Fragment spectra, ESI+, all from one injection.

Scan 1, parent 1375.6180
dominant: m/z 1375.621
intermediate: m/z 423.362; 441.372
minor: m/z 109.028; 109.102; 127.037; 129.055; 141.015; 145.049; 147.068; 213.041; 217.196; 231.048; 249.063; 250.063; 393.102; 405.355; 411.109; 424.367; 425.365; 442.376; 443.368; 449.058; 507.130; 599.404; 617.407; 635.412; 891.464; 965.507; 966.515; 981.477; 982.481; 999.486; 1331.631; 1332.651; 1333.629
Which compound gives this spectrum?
Likely formula C63H100O31 ([M+Na]+, ion C63H100NaO31+). Class: Prenol lipids. Another ion of the same compound would help confirm this. RT 4.5 min.
Peak assignments: m/z 109.028 C6H5O2+; m/z 109.102 C8H13+; m/z 129.055 C6H9O3+; m/z 141.015 C4H6NaO4+; m/z 145.049 C6H9O4+; m/z 217.196 C16H25+; m/z 405.355 C23H49O5+; m/z 423.362 C30H47O+; m/z 441.372 C30H49O2+

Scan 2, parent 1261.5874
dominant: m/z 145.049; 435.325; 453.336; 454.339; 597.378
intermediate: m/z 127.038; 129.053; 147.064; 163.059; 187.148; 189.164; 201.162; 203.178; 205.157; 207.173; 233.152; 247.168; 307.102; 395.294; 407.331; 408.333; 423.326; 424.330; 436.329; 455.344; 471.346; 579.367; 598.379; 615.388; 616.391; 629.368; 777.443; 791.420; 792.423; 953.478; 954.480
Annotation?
Tentatively Ladyginoside D, CC1(C)CCC2(C(=O)OC3OC(COC4OC(CO)C(OC5OC(CO)C(O)C(O)C5O)C(O)C4O)C(O)C(O)C3O)CCC3(C)C(=CCC4C5(C)CCC(OC6OC(C(=O)O)C(OC7OC(CO)C(O)C(O)C7O)C(O)C6O)C(C)(CO)C5CCC43C)C2C1 or a related isomer (C60H96O30, [M+H-2H2O]+). RT 4.7 min.
Peak assignments: m/z 127.038 C6H7O3+; m/z 129.053 C6H9O3+; m/z 145.049 C6H9O4+; m/z 147.064 C6H11O4+; m/z 163.059 C6H11O5+; m/z 187.148 C14H19+; m/z 189.164 C14H21+; m/z 201.162 C15H21+; m/z 203.178 C15H23+; m/z 205.157 C14H21O+; m/z 207.173 C14H23O+; m/z 233.152 C15H21O2+; m/z 247.168 C16H23O2+; m/z 307.102 C12H19O9+; m/z 471.346 C30H47O4+

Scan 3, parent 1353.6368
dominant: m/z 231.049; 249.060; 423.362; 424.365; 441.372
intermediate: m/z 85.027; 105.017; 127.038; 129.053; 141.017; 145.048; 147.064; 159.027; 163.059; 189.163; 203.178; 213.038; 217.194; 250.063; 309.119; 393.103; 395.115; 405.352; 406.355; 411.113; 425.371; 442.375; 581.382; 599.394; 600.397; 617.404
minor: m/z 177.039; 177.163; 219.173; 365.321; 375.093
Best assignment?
Ion formula probably C63H101O31+. RT 4.6 min.
Peak assignments: m/z 85.027 C4H5O2+; m/z 105.017 C3H5O4+; m/z 127.038 C6H7O3+; m/z 129.053 C6H9O3+; m/z 141.017 C6H5O4+; m/z 145.048 C6H9O4+; m/z 147.064 C6H11O4+; m/z 159.027 C6H7O5+; m/z 163.059 C6H11O5+; m/z 177.039 C6H9O6+; m/z 177.163 C13H21+; m/z 189.163 C14H21+; m/z 203.178 C15H23+; m/z 213.038 C9H9O6+; m/z 217.194 C16H25+; m/z 219.173 C15H23O+; m/z 231.049 C9H11O7+; m/z 249.060 C9H13O8+; m/z 309.119 C12H21O9+; m/z 365.321 C27H41+; m/z 375.093 C15H19O11+; m/z 393.103 C15H21O12+; m/z 395.115 C15H23O12+; m/z 423.362 C30H47O+; m/z 441.372 C30H49O2+

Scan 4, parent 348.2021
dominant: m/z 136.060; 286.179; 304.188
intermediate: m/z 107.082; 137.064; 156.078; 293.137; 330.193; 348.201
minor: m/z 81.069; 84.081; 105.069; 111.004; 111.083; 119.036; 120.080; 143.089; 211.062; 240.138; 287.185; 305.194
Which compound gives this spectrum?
Unassigned. RT 4.2 min.

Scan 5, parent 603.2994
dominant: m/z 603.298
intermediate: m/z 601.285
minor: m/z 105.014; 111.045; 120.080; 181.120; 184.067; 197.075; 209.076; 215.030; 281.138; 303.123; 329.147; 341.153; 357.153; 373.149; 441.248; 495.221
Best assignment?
Neutral losses: C6H10O5 to 441.248. Low-mass fragments fit 111.045 C6H7O2+. RT 4.1 min.

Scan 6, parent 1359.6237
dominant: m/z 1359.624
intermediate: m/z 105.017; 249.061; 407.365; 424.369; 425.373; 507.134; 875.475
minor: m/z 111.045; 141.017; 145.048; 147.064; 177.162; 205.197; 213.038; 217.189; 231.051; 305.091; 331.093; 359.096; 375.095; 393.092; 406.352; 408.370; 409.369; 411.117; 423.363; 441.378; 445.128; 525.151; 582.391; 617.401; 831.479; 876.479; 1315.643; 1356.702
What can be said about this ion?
Likely formula C63H100O30 ([M+Na]+, ion C63H100NaO30+). Another ion of the same compound would help confirm this. RT 4.6 min.
Peak assignments: m/z 105.017 C3H5O4+; m/z 141.017 C6H5O4+; m/z 145.048 C6H9O4+; m/z 147.064 C6H11O4+; m/z 231.051 C9H11O7+; m/z 249.061 C9H13O8+; m/z 423.363 C30H47O+; m/z 1359.624 C63H100NaO30+ precursor

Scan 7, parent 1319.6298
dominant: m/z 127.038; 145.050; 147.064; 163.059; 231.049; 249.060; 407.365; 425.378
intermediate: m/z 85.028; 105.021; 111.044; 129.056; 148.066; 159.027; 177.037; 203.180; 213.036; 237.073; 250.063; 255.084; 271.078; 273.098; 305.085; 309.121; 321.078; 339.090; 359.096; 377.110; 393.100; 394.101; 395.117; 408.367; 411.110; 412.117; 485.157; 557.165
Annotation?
Ion formula probably C63H99O29+. RT 4.6 min.
Peak assignments: m/z 85.028 C4H5O2+; m/z 111.044 C6H7O2+; m/z 127.038 C6H7O3+; m/z 145.050 C6H9O4+; m/z 147.064 C6H11O4+; m/z 159.027 C6H7O5+; m/z 163.059 C6H11O5+; m/z 177.037 C6H9O6+; m/z 203.180 C15H23+; m/z 213.036 C9H9O6+; m/z 231.049 C9H11O7+; m/z 237.073 C12H13O5+; m/z 249.060 C9H13O8+; m/z 255.084 C12H15O6+; m/z 271.078 C12H15O7+; m/z 305.085 C12H17O9+; m/z 321.078 C12H17O10+; m/z 339.090 C12H19O11+; m/z 359.096 C15H19O10+; m/z 377.110 C26H17O3+; m/z 393.100 C15H21O12+; m/z 395.117 C15H23O12+; m/z 407.365 C30H47+; m/z 425.378 C30H49O+
Ranked candidates for C63H98O29 [M+H]+: CC=C(C)C(=O)OC1C(OC(C)=O)C23C(O)OC4(CCC5C6(C)CCC(OC7OC(C(=O)O)C(O)C(OC8OC(CO)C(O)C(O)C8OC8OC(C)C(O)C(O)C8O)C7OC7OC(CO)C(O)C(O)C7O)C(C)(C)C6CCC5(C)C4(C)CC2OC(C)=O)C3CC1(C)C, p=5%; Tubeimoside a, CC1OC(OC2C(OC(=O)C34CCC(C)(C)CC3C3=CCC5C6(C)CC(O)C7OC8OC(CO)C(O)C(O)C8OC8OCC(O)C(O)C8OC(=O)CC(C)(O)CC(=O)OCC7(C)C6CCC5(C)C3(C)CC4)OCC(O)C2O)C(O)C(OC2OCC(O)C(O)C2O)C1O, p=4%; Tubeimoside I, CC1OC2OC3C(OCC(O)C3O)OC(=O)C34CCC(C)(C)CC3C3=CCC5C6(C)CC(O)C(OC7OC(CO)C(O)C(O)C7OC7OCC(OC(=O)CC(C)(O)CC(=O)OC1C(OC1OCC(O)C(O)C1O)C2O)C(O)C7O)C(C)(CO)C6CCC5(C)C3(C)CC4, p=3%; none of these, p=88%

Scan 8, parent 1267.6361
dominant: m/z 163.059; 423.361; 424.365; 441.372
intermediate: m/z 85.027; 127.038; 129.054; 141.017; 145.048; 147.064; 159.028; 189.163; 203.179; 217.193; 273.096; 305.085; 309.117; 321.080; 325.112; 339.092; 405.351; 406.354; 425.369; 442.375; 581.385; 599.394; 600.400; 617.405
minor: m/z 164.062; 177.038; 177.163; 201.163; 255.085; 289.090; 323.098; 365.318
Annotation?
Tentatively CC1OC(OC2C(OC3C(OC4CCC5(C)C(CCC6(C)C5CC=C5C7CC(C)(C)CC(OC8OC(CO)C(O)C(O)C8OC8OC(CO)C(O)C(O)C8O)C7(C)CCC56C)C4(C)CO)OC(C(=O)O)C(O)C3O)OC(CO)C(O)C2O)C(O)C(O)C1O or a related isomer (C60H98O28, [M+H]+). Class: Prenol lipids. RT 4.5 min.
Peak assignments: m/z 85.027 C4H5O2+; m/z 127.038 C6H7O3+; m/z 129.054 C6H9O3+; m/z 141.017 C6H5O4+; m/z 145.048 C6H9O4+; m/z 147.064 C6H11O4+; m/z 159.028 C6H7O5+; m/z 163.059 C6H11O5+; m/z 177.038 C6H9O6+; m/z 189.163 C14H21+; m/z 203.179 C15H23+; m/z 217.193 C16H25+; m/z 255.085 C12H15O6+; m/z 273.096 C12H17O7+; m/z 305.085 C12H17O9+; m/z 309.117 C12H21O9+; m/z 321.080 C12H17O10+; m/z 325.112 C12H21O10+; m/z 339.092 C12H19O11+; m/z 365.318 C27H41+; m/z 423.361 C30H47O+; m/z 441.372 C30H49O2+

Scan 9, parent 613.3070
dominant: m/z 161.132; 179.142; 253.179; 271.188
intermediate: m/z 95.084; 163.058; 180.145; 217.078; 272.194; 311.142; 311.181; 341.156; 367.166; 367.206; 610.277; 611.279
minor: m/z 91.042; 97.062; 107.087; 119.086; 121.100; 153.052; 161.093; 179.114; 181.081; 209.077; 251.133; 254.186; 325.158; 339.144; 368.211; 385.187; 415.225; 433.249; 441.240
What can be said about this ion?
Not annotated. RT 4.3 min.

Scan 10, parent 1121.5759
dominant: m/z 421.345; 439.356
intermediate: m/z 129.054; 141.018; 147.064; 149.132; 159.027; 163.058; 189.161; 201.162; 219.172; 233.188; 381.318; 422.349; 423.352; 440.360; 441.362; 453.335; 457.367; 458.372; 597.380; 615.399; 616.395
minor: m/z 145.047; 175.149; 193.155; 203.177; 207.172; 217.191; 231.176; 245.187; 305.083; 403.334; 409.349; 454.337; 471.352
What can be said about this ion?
Tentatively CC1OC(OC2C(OC3C(OC4CCC5(C)C(CCC6(C)C5CC=C5C7CC(C)(C)C(O)C(OC8OC(CO)C(O)C(O)C8O)C7(C)CCC56C)C4(C)CO)OC(C(=O)O)C(O)C3O)OC(CO)C(O)C2O)C(O)C(O)C1O or a related isomer (C54H88O24, [M+H]+). Class: Prenol lipids. RT 4.5 min.
Peak assignments: m/z 129.054 C6H9O3+; m/z 141.018 C6H5O4+; m/z 145.047 C6H9O4+; m/z 147.064 C6H11O4+; m/z 149.132 C11H17+; m/z 159.027 C6H7O5+; m/z 163.058 C6H11O5+; m/z 189.161 C14H21+; m/z 201.162 C15H21+; m/z 203.177 C15H23+; m/z 207.172 C14H23O+; m/z 219.172 C15H23O+; m/z 233.188 C16H25O+; m/z 439.356 C30H47O2+; m/z 457.367 C30H49O3+

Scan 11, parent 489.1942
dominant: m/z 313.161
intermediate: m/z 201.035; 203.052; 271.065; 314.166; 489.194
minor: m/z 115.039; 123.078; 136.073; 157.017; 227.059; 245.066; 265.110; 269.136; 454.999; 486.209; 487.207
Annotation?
Ion formula probably C20H34NaO12+. This scan alone may not settle the call. RT 4.0 min.
Peak assignments: m/z 201.035 C6H10NaO6+; m/z 271.065 C8H15O10+; m/z 489.194 C20H34NaO12+ precursor

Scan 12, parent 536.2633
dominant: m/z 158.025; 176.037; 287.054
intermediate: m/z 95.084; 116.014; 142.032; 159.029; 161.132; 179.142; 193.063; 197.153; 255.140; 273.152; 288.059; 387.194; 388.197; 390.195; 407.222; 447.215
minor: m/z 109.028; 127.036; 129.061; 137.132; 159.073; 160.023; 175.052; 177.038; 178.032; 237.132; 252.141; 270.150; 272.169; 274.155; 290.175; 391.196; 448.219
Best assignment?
Neutral losses: C5H7NO3 to 407.222. Candidate ion formulas, none certain: C26H43NNaO7S+, score 0.12. RT 4.2 min.

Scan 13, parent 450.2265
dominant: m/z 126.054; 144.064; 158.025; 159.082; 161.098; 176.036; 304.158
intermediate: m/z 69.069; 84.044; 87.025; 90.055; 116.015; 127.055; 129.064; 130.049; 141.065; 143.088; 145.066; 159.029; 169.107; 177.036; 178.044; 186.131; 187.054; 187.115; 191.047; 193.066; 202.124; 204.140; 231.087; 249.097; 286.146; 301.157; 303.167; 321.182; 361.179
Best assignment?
Likely formula C19H35N3O7S ([M+H]+, ion C19H36N3O7S+). RT 4.1 min.
Peak assignments: m/z 69.069 C5H9+; m/z 84.044 C4H6NO+; m/z 87.025 C4H7S+; m/z 90.055 C3H8NO2+; m/z 116.015 C4H6NOS+; m/z 126.054 C6H8NO2+; m/z 129.064 C5H9N2O2+; m/z 130.049 C5H8NO3+; m/z 141.065 C6H9N2O2+; m/z 143.088 C8H15S+; m/z 144.064 C6H10NO3+; m/z 158.025 C6H8NO2S+; m/z 159.082 C8H15OS+; m/z 161.098 C8H17OS+; m/z 176.036 C6H10NO3S+; m/z 177.036 C10H9OS+; m/z 178.044 C4H8N3O5+; m/z 186.131 C10H20NS+; m/z 187.115 C10H19OS+; m/z 193.066 C11H13OS+; m/z 202.124 C10H20NOS+; m/z 204.140 C10H22NOS+; m/z 249.097 C10H17O7+; m/z 286.146 C14H24NO3S+ (loss of C5H12N2O4); m/z 301.157 C14H25N2O3S+ (loss of C5H11NO4); m/z 303.167 C17H23N2O3+ (loss of C2H13NO4S); m/z 304.158 C14H26NO4S+ (loss of C5H10N2O3); m/z 321.182 C14H29N2O4S+ (loss of C5H7NO3)

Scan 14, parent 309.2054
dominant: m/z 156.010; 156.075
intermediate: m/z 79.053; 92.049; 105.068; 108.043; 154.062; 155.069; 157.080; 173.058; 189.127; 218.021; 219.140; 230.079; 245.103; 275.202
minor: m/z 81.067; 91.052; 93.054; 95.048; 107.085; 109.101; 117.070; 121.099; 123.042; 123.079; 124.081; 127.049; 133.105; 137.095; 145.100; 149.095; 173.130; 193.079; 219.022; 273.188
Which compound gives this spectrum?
Ion formula probably C18H29O4+. This scan alone may not settle the call. RT 4.5 min.
Peak assignments: m/z 79.053 C6H7+; m/z 91.052 C7H7+; m/z 105.068 C8H9+; m/z 107.085 C8H11+; m/z 109.101 C8H13+; m/z 117.070 C9H9+ (loss of C9H20O4); m/z 121.099 C9H13+ (loss of C9H16O4); m/z 123.079 C8H11O+ (loss of C10H18O3); m/z 137.095 C9H13O+ (loss of C9H16O3); m/z 145.100 C11H13+ (loss of C7H16O4); m/z 149.095 C10H13O+ (loss of C8H16O3); m/z 155.069 C8H11O3+ (loss of C10H18O); m/z 173.130 C13H17+ (loss of C5H12O4); m/z 189.127 C13H17O+ (loss of C5H12O3)

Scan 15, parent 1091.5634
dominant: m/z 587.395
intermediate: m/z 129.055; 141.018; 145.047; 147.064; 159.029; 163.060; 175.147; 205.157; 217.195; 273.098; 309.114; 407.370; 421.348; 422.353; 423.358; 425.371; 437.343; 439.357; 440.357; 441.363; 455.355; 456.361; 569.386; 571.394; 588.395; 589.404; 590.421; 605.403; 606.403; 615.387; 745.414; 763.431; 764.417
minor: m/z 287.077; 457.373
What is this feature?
Ion formula probably C53H87O23+. Much of the strong signal is not assigned to this ion. RT 4.5 min.

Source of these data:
Source given for the study: food metagenome
MS platform: maXis
This injection: material: food and beverage; extract: ethanol; method: C18 RP-UHPLC, Bruker maXis Impact Q-TOF, positive mode LC-MS/MS
Dataset: Global Foodomics dataset 3500
